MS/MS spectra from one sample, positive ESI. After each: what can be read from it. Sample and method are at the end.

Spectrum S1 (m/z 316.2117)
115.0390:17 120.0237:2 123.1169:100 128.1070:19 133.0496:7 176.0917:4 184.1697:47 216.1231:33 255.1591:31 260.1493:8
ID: Low-mass fragments fit 123.1169 C9H15+, 115.0390 C5H7O3+. tR 33.5 min.

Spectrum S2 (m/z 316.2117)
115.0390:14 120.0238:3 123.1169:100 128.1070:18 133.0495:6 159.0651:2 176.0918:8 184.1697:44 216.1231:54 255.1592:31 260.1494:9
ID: Low-mass fragments fit 123.1169 C9H15+, 115.0390 C5H7O3+. tR 32.9 min.

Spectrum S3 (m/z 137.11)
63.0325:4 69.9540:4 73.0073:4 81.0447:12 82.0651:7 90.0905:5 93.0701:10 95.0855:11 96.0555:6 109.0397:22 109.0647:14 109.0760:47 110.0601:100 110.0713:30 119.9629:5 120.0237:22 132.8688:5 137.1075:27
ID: No confident match or formula. tR 34.3 min.

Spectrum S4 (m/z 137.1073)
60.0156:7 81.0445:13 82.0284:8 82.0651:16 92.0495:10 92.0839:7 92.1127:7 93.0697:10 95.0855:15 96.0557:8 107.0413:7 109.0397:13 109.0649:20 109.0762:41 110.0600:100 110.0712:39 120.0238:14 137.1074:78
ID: Low-mass fragments fit 109.0762 C6H9N2+, 95.0855 C7H11+, 93.0697 C7H9+, 92.0495 C6H6N+, 82.0651 C5H8N+, 81.0445 C4H5N2+. tR 33.1 min.

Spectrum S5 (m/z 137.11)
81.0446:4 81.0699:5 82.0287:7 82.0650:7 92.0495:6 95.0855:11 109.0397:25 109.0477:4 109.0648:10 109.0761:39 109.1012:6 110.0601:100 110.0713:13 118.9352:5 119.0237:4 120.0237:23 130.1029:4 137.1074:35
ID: Unassigned. tR 33.7 min.

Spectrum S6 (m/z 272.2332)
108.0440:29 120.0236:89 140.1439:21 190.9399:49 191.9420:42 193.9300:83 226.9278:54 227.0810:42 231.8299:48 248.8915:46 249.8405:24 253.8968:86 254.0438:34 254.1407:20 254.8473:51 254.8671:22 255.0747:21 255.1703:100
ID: Low-mass fragments fit 140.1439 C9H18N+. tR 34.1 min.

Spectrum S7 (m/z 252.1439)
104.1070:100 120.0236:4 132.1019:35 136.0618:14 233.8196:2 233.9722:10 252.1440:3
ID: Low-mass fragments fit 104.1070 C5H14NO+. Possible markers: 104.1070 (choline). tR 32.6 min.

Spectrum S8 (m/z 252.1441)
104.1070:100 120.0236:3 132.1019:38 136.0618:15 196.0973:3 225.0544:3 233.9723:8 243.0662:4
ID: Low-mass fragments fit 104.1070 C5H14NO+. Possible markers: 104.1070 (choline). tR 34.0 min.

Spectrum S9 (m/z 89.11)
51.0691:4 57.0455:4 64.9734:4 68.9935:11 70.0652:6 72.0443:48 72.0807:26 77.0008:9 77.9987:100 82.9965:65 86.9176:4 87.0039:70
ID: No annotation. tR 33.4 min.

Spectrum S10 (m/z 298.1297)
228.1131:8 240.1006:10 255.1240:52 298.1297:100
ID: No annotation. tR 34.1 min.

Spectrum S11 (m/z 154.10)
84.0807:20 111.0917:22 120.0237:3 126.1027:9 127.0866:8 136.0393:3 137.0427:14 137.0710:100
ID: No annotation. tR 34.5 min.

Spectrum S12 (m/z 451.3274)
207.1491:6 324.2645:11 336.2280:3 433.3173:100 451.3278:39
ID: Unknown. tR 34.3 min.

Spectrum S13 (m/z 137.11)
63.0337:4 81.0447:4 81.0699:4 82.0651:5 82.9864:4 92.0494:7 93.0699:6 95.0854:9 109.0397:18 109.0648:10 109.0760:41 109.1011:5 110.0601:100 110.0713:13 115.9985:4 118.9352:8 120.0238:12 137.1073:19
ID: No annotation. tR 34.8 min.

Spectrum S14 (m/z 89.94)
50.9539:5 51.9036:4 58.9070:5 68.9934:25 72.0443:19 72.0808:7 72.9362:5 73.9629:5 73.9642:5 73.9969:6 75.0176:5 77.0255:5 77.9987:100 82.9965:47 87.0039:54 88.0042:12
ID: No annotation. tR 34.7 min.

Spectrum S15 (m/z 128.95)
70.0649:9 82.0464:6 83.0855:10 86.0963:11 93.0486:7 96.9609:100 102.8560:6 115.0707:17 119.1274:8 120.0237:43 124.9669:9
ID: Not annotated. tR 34.2 min.

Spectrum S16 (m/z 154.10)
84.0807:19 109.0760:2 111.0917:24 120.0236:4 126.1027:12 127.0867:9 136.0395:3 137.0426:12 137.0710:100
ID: Unassigned. tR 32.4 min.

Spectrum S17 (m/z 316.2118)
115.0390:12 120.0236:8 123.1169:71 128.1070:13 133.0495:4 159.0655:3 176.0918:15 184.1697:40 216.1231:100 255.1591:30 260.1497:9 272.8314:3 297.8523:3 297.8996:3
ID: Low-mass fragments fit 123.1169 C9H15+, 115.0390 C5H7O3+. tR 34.1 min.

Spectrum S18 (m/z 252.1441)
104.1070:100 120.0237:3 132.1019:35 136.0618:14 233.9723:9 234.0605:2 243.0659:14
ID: Low-mass fragments fit 104.1070 C5H14NO+. Possible markers: 104.1070 (choline). tR 33.2 min.

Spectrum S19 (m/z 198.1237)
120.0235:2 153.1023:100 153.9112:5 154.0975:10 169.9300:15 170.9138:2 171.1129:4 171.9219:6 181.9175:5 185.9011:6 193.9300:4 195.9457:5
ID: No annotation. tR 32.1 min.

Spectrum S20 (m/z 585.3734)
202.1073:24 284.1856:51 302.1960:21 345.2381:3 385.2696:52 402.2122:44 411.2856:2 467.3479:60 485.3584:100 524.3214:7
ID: Unassigned. tR 34.7 min.

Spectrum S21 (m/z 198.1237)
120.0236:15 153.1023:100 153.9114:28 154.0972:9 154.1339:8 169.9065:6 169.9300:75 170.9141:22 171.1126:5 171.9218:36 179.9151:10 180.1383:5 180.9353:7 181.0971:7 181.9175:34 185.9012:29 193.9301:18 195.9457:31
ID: Low-mass fragments fit 154.0972 C7H12N3O+. tR 33.8 min.

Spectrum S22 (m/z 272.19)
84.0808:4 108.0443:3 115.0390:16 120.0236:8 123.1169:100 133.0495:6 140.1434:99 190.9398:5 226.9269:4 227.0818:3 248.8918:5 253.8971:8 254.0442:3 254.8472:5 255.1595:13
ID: Low-mass fragments fit 140.1434 C9H18N+, 123.1169 C9H15+. tR 34.4 min.

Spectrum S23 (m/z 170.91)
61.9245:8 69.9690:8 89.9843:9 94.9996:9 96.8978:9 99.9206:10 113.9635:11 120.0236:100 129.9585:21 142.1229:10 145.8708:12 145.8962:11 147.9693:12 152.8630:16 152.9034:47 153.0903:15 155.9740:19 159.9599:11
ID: Likely inorganic or metal-containing ion. tR 33.4 min.

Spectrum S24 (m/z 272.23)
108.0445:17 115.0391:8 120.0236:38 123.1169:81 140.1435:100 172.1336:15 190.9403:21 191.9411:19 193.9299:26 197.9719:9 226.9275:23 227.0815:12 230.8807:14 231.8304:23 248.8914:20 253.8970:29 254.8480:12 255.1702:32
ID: Not annotated. tR 34.8 min.

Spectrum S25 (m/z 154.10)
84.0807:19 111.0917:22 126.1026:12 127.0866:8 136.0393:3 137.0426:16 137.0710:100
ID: Unassigned. tR 33.6 min.

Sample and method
Source given for the study: environmental samples
Acquired on: LTQ Orbitrap Velos Pro
Study design: Stream water from hydraulic-fracturing-impacted and unimpacted streams was amended with the biocide DBNPA and incubated in microcosms. The study looks for DBNPA degradation products and brominated by-products over time in biotic and abiotic microcosms.
Preparation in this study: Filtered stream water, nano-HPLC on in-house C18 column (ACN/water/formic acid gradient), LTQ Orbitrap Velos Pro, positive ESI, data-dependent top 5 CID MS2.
Treatment: DBNPA biocide
Health: hydraulic fracturing impacted
Time: day 14
Microcosm type: abiotic
Material: stream water
Setting: Alex Branch stream
Project: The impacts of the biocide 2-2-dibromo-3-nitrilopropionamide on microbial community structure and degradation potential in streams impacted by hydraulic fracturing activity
